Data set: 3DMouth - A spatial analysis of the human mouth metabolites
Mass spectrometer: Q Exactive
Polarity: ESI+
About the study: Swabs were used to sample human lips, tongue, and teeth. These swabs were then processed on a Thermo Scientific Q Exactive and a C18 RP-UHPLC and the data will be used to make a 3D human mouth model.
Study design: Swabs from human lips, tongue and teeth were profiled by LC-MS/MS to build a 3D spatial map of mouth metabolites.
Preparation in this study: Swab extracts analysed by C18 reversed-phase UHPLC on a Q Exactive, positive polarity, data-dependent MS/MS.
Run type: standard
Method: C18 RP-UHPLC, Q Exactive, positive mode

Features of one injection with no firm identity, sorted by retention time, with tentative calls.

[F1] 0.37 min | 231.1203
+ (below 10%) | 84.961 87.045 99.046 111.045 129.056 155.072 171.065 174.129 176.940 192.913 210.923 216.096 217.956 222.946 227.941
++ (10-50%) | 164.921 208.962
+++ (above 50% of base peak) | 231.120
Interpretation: Best ion formula, uncertain: C9H20NaO5+. This scan alone may not settle the call.

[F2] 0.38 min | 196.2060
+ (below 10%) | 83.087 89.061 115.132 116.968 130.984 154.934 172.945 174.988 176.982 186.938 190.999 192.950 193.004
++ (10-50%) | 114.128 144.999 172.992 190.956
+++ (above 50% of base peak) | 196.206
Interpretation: [M+H]+ of C13H25N, probably N,N-Dicyclohexylmethylamine, CN(C1CCCCC1)C1CCCCC1.

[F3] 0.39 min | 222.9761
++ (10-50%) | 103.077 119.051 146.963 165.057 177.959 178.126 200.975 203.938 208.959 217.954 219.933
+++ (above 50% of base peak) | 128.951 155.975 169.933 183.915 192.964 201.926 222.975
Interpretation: Likely inorganic or metal-containing ion. Estimated probability 0.80.

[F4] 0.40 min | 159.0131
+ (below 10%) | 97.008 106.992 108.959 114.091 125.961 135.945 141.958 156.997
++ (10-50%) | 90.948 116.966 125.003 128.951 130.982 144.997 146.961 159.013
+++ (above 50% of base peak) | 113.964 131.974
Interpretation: Likely inorganic or metal-containing ion. Estimated probability 0.80.

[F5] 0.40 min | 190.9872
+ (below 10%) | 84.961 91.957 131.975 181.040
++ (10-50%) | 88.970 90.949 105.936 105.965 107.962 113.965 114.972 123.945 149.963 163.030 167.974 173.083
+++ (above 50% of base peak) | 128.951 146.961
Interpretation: Likely inorganic or metal-containing ion. Estimated probability 0.80.

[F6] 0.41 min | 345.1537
+ (below 10%) | 88.868 135.118 [C10H15+] 161.979 187.120 323.828
++ (10-50%) | 111.045 [C6H7O2+] 155.073 [C8H11O3+] 173.082 [C8H13O4+]
+++ (above 50% of base peak) | 345.153 [C14H26NaO8+ (precursor)]
Interpretation: Best ion formula, uncertain: C14H26NaO8+. Another ion of the same compound would help confirm this. Estimated probability 0.84.

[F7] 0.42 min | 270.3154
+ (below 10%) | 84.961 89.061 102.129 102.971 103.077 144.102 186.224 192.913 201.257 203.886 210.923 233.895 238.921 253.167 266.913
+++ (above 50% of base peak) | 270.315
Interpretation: Best ion formula, uncertain: C18H40N+.

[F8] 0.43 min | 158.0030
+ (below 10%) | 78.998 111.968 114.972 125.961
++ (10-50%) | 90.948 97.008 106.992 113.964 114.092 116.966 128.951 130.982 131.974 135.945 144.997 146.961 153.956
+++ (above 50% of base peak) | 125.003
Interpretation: Likely inorganic or metal-containing ion. Estimated probability 0.80.
